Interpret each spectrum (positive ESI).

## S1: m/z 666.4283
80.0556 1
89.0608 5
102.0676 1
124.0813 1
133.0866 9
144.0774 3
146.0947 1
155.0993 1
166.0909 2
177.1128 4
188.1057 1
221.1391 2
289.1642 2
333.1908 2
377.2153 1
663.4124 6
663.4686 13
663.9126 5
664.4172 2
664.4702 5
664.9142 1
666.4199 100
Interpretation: Small ions: 89.0608 C4H9O2+. It comes off at 421 s.

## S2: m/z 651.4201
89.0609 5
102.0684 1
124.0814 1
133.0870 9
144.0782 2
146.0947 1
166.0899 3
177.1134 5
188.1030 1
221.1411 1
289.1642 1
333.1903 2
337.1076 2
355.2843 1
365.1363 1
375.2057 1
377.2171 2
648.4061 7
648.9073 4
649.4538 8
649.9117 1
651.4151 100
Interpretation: Small ions: 133.0870 C6H13O3+, 89.0609 C4H9O2+. It comes off at 440 s.

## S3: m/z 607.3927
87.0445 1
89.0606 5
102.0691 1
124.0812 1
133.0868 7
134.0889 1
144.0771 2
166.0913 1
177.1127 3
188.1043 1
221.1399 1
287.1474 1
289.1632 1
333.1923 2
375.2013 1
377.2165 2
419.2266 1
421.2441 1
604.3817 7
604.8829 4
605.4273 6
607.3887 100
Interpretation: Small ions: 89.0606 C4H9O2+, 87.0445 C4H7O2+. It comes off at 442 s.

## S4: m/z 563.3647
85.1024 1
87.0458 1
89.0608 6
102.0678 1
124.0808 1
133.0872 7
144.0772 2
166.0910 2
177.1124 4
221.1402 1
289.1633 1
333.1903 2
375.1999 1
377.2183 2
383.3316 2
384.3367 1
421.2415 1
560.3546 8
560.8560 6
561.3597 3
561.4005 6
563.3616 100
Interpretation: Small ions: 89.0608 C4H9O2+, 85.1024 C6H13+. It comes off at 443 s.

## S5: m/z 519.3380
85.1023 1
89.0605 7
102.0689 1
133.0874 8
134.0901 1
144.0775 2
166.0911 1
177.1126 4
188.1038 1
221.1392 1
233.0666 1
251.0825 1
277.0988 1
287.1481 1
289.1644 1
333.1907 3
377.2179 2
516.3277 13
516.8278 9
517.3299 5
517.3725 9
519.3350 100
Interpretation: Small ions: 89.0605 C4H9O2+, 85.1023 C6H13+. It comes off at 445 s.

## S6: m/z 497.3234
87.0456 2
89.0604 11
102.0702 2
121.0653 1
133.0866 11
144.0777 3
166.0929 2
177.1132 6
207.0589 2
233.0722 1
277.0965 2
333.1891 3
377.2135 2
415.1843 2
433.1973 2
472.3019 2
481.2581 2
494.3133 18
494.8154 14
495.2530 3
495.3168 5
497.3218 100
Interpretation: Small ions: 89.0604 C4H9O2+. It comes off at 446 s.

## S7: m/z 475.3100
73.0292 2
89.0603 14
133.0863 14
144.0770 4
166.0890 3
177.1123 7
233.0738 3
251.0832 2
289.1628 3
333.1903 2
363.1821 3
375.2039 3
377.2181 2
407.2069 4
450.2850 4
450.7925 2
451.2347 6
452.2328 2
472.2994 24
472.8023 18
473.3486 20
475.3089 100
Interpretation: Small ions: 89.0603 C4H9O2+, 73.0292 C3H5O2+. It comes off at 447 s.

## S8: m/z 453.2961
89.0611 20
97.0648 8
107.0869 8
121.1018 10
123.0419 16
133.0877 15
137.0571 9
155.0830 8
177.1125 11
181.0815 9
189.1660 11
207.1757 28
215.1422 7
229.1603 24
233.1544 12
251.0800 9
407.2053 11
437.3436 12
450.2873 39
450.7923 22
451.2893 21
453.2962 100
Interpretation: Small ions: 121.1018 C9H13+, 107.0869 C8H11+, 89.0611 C4H9O2+. It comes off at 450 s.

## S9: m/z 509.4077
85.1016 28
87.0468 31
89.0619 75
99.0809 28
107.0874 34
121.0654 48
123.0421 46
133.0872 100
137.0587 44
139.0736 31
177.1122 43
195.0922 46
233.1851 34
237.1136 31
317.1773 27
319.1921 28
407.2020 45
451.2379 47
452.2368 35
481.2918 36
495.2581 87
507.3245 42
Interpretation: Best ion formula, uncertain: C27H57O8+. Some main peaks are unassigned, so the spectrum may be mixed. It comes off at 458 s.

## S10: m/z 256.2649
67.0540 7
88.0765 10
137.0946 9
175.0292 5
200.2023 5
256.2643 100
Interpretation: Ion C16H34NO+, likely [M+H]+ of C16H33NO; structure open. It comes off at 463 s.
Peaks: m/z 67.0540 C5H7+ (loss of C11H27NO); m/z 88.0765 C4H10NO+ (loss of C12H24); m/z 200.2023 C12H26NO+ (loss of C4H8); m/z 256.2643 C16H34NO+ (precursor)

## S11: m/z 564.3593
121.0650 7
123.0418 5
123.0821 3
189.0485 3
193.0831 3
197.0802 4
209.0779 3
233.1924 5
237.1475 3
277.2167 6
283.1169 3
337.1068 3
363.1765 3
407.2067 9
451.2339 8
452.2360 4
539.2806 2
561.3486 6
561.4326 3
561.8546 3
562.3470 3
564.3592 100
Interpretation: Small ions: 123.0821 C8H11O+. It comes off at 468 s.

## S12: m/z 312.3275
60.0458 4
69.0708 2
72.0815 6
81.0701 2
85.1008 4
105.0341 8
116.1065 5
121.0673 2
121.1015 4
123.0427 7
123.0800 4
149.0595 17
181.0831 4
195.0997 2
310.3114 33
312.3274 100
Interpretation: Best ion formula, uncertain: C20H42NO+. It comes off at 534 s.

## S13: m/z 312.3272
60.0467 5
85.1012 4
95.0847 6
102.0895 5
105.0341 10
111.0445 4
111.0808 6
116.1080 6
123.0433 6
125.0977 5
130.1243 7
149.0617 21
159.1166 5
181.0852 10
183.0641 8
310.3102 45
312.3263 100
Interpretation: Best ion formula, uncertain: C20H42NO+. It comes off at 537 s.

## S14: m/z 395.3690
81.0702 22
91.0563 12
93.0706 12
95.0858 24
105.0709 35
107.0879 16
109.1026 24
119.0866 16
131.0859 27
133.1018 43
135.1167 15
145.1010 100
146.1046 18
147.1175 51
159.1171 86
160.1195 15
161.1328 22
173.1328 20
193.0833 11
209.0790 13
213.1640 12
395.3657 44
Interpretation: Best ion formula, uncertain: C29H47+. Class: Steroids and steroid derivatives. It comes off at 551 s.
Ranked candidates: 0.19 Ikshusterol, CCC(CCC(C)C1CCC2C3C(O)C=C4CC(O)CCC4(C)C3CCC12C)C(C)C as [M+H-2H2O]+; 0.04 Stigmast-4-ene-3,6-diol, CCC(CCC(C)C1CCC2C3CC(O)C4=CC(O)CCC4(C)C3CCC12C)C(C)C as [M+H-2H2O]+; 0.04 CCC(CCC(C)C1CCC2C3C=CC4=CC=CCC4(C)C3CCC12C)C(C)C as [M+H]+; 0.73 not listed
Peaks: m/z 81.0702 C6H9+; m/z 93.0706 C7H9+; m/z 95.0858 C7H11+; m/z 105.0709 C8H9+; m/z 109.1026 C8H13+; m/z 119.0866 C9H11+; m/z 131.0859 C10H11+; m/z 133.1018 C10H13+; m/z 135.1167 C10H15+; m/z 145.1010 C11H13+; m/z 147.1175 C11H15+; m/z 159.1171 C12H15+; m/z 161.1328 C12H17+; m/z 173.1328 C13H17+; m/z 213.1640 C16H21+ (loss of C13H26); m/z 395.3657 C29H47+ (precursor)

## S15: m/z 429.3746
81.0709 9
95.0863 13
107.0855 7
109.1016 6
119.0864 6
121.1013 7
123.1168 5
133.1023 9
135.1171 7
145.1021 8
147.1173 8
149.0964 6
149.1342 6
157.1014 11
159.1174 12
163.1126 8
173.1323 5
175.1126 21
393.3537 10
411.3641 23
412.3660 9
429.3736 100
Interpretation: Tentatively CCC(CCC(C)C1CCC2C3C(=O)C=C4CC(O)CCC4(C)C3CCC12C)C(C)C or a related isomer (C29H48O2, [M+H]+). It comes off at 560 s.
Ranked candidates for C29H48O2 [M+H]+: 0.24 CCC(CCC(C)C1CCC2C3C(=O)C=C4CC(O)CCC4(C)C3CCC12C)C(C)C; 0.10 6alpha-hydroxystigmast-4-en-3-one, CCC(CCC(C)C1CCC2C3CC(O)C4=CC(=O)CCC4(C)C3CCC12C)C(C)C; 0.05 CCC(CCC(C)C1CCC2C3C(C=O)=C4CC(O)CCC4(C)C3CCC12C)C(C)C; 0.61 not listed
Peaks: m/z 81.0709 C6H9+; m/z 95.0863 C7H11+; m/z 107.0855 C8H11+; m/z 109.1016 C8H13+; m/z 119.0864 C9H11+; m/z 121.1013 C9H13+; m/z 123.1168 C9H15+; m/z 133.1023 C10H13+; m/z 135.1171 C10H15+; m/z 145.1021 C11H13+; m/z 147.1173 C11H15+; m/z 149.0964 C10H13O+; m/z 149.1342 C11H17+; m/z 157.1014 C12H13+; m/z 159.1174 C12H15+; m/z 163.1126 C11H15O+; m/z 173.1323 C13H17+; m/z 175.1126 C12H15O+; m/z 393.3537 C29H45+ (loss of 2 H2O); m/z 411.3641 C29H47O+ (loss of H2O); m/z 429.3736 C29H49O2+ (precursor)

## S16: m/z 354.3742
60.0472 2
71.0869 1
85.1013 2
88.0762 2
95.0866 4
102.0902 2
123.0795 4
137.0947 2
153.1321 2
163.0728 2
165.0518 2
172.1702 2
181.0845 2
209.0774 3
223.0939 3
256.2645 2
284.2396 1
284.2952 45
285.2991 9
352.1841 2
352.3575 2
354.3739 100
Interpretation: [M+H]+ of C23H47NO; probably amylamine-C18:0, CCCCCCCCCCCCCCCCCC(=O)NCCCCC or a near isomer. Class: Fatty Acyls. It comes off at 567 s.
Peaks: m/z 88.0762 C4H10NO+; m/z 95.0866 C7H11+; m/z 172.1702 C10H22NO+ (loss of C13H26); m/z 256.2645 C16H34NO+ (loss of C7H14); m/z 284.2952 C18H38NO+ (loss of C5H10); m/z 354.3739 C23H48NO+ (precursor)

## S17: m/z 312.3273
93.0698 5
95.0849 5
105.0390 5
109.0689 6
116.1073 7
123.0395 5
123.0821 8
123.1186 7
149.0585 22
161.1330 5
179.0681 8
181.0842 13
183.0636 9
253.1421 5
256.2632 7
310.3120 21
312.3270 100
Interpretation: Best ion formula, uncertain: C20H42NO+. It comes off at 569 s.

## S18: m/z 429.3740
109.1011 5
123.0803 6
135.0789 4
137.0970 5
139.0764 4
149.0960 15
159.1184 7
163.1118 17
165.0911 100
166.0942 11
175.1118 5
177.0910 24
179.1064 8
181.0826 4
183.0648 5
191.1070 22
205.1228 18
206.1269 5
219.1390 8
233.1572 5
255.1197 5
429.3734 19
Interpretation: Best ion formula, uncertain: C29H49O2+. It comes off at 595 s.
Ranked candidates: 0.30 Cc1c(C)c2c(c(C)c1O)C=CC(C)(CCCC(C)CCCC(C)CCCC(C)C)O2 as [M+H]+; 0.07 Tocopherylquinone, CC1=C(C)C(=O)C(CCC(C)(O)CCCC(C)CCCC(C)CCCC(C)C)=C(C)C1=O as [M+H-H2O]+; 0.63 not listed
Peaks: m/z 109.1011 C8H13+; m/z 123.0803 C8H11O+; m/z 137.0970 C9H13O+; m/z 139.0764 C8H11O2+; m/z 149.0960 C10H13O+; m/z 159.1184 C12H15+; m/z 163.1118 C11H15O+; m/z 165.0911 C10H13O2+; m/z 175.1118 C12H15O+; m/z 177.0910 C11H13O2+; m/z 179.1064 C11H15O2+; m/z 191.1070 C12H15O2+; m/z 205.1228 C13H17O2+; m/z 219.1390 C14H19O2+; m/z 429.3734 C29H49O2+ (precursor)

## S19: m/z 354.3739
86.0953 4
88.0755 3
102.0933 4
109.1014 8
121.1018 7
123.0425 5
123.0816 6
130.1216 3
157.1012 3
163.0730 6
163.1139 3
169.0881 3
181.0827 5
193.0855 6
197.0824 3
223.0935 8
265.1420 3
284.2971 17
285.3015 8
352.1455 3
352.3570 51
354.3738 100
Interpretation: Best ion formula, uncertain: C23H48NO+. It comes off at 600 s.

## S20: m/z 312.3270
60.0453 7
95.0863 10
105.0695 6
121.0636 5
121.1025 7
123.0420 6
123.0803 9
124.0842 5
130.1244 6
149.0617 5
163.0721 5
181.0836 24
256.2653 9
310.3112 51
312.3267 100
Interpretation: Ion C20H42NO+, likely [M+H]+ of C20H41NO; structure open. It comes off at 601 s.

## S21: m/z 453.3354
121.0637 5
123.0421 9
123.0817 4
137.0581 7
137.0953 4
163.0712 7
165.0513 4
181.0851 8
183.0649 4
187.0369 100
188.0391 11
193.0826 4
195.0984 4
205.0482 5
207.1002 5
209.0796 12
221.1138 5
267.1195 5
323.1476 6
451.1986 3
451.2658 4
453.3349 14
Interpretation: Best ion formula, uncertain: C30H45O3+. A better scan would help confirm this. Some main peaks are unassigned, so the spectrum may be mixed. It comes off at 602 s.

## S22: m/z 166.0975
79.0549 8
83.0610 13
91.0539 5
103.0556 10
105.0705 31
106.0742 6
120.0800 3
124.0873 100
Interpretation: Best ion formula, uncertain: C8H12N3O+. It comes off at 605 s.
Peaks: m/z 79.0549 C6H7+ (loss of C2H5N3O); m/z 83.0610 C4H7N2+ (loss of C4H5NO); m/z 91.0539 C7H7+ (loss of CH5N3O); m/z 124.0873 C6H10N3+ (loss of C2H2O)

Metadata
Organism: Homo sapiens
Mass spectrometer: maXis
Clinical group: preterm infant
Material: infant stool
Method: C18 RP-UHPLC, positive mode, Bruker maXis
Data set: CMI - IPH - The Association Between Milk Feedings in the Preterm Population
